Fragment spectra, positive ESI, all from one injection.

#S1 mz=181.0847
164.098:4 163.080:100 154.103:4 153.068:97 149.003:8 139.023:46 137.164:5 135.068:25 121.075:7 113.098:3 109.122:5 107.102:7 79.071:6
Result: Tentative composition C10H13O3+. This scan alone may not settle the call. Some main peaks are unassigned, so the spectrum may be mixed. Eluted at 675 s.

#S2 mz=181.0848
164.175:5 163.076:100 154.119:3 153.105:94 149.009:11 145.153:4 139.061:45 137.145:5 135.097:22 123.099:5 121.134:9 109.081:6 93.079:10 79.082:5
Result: Tentative composition C10H13O3+. This scan alone may not settle the call. Some main peaks are unassigned, so the spectrum may be mixed. Eluted at 677 s.

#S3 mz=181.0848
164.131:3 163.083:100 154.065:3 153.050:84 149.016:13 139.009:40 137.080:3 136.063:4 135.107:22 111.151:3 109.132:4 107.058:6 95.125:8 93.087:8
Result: Tentative composition C10H13O3+. This scan alone may not settle the call. Some main peaks are unassigned, so the spectrum may be mixed. Eluted at 678 s.

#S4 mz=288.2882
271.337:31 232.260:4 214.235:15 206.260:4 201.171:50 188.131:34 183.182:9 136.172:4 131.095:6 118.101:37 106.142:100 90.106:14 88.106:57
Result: Tentative composition C17H38NO2+. This scan alone may not settle the call. Some main peaks are unassigned, so the spectrum may be mixed. Eluted at 675 s.

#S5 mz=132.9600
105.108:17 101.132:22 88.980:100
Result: Likely inorganic or metal-containing ion. This scan alone may not settle the call. (p = 0.78). Eluted at 677 s.

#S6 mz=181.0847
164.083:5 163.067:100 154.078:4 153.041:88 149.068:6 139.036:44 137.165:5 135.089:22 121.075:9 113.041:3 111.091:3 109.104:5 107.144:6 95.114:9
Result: Tentative composition C10H13O3+. This scan alone may not settle the call. Some main peaks are unassigned, so the spectrum may be mixed. Eluted at 673 s.

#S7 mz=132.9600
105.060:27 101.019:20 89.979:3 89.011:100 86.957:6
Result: Likely inorganic or metal-containing ion. This scan alone may not settle the call. (p = 0.78). Eluted at 674 s.

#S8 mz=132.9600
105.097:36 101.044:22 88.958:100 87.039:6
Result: Likely inorganic or metal-containing ion. This scan alone may not settle the call. (p = 0.78). Eluted at 672 s.

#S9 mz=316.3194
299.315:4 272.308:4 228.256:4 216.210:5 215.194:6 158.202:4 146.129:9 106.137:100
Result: Tentative composition C19H42NO2+. This scan alone may not settle the call. Some main peaks are unassigned, so the spectrum may be mixed. Eluted at 677 s.

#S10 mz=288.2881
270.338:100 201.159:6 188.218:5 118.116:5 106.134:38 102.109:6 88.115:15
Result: Tentative composition C17H38NO2+. This scan alone may not settle the call. Some main peaks are unassigned, so the spectrum may be mixed. Eluted at 672 s.

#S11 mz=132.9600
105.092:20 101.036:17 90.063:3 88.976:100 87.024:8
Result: Likely inorganic or metal-containing ion. This scan alone may not settle the call. (p = 0.78). Eluted at 675 s.

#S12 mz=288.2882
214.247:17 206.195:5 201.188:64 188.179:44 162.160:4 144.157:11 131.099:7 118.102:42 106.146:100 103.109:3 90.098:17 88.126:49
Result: Tentative composition C17H38NO2+. This scan alone may not settle the call. Some main peaks are unassigned, so the spectrum may be mixed. Eluted at 676 s.

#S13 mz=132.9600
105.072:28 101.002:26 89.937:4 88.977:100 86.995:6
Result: Likely inorganic or metal-containing ion. This scan alone may not settle the call. (p = 0.78). Eluted at 673 s.

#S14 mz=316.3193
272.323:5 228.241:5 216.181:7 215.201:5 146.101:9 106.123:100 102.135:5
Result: Tentative composition C19H42NO2+. This scan alone may not settle the call. Some main peaks are unassigned, so the spectrum may be mixed. Eluted at 677 s.

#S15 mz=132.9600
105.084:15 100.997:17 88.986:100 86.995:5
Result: Likely inorganic or metal-containing ion. This scan alone may not settle the call. (p = 0.78). Eluted at 676 s.

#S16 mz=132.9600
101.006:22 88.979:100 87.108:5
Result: Likely inorganic or metal-containing ion. This scan alone may not settle the call. (p = 0.78). Eluted at 676 s.

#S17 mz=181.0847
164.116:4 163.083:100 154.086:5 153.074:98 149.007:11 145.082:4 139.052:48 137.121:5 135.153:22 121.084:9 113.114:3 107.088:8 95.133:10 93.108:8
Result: Tentative composition C10H13O3+. This scan alone may not settle the call. Some main peaks are unassigned, so the spectrum may be mixed. Eluted at 676 s.

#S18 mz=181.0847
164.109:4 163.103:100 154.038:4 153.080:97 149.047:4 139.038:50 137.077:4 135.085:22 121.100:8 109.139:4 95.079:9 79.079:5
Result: Tentative composition C10H13O3+. This scan alone may not settle the call. Some main peaks are unassigned, so the spectrum may be mixed. Eluted at 671 s.

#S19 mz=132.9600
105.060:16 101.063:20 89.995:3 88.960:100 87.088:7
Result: Likely inorganic or metal-containing ion. This scan alone may not settle the call. (p = 0.78). Eluted at 678 s.

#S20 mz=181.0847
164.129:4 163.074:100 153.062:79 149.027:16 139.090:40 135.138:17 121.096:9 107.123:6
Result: Tentative composition C10H13O3+. This scan alone may not settle the call. Some main peaks are unassigned, so the spectrum may be mixed. Eluted at 678 s.

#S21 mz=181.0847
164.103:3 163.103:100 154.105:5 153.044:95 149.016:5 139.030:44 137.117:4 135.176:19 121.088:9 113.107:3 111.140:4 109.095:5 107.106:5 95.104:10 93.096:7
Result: Tentative composition C10H13O3+. This scan alone may not settle the call. Some main peaks are unassigned, so the spectrum may be mixed. Eluted at 672 s.

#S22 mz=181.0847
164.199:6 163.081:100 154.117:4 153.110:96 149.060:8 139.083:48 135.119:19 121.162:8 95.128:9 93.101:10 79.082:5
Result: Tentative composition C10H13O3+. This scan alone may not settle the call. Some main peaks are unassigned, so the spectrum may be mixed. Eluted at 674 s.

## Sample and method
Organism or sample type: Homo sapiens
Instrument: LTQ Orbitrap Velos (Thermo Scientific)
Material: maternal plasma
Study: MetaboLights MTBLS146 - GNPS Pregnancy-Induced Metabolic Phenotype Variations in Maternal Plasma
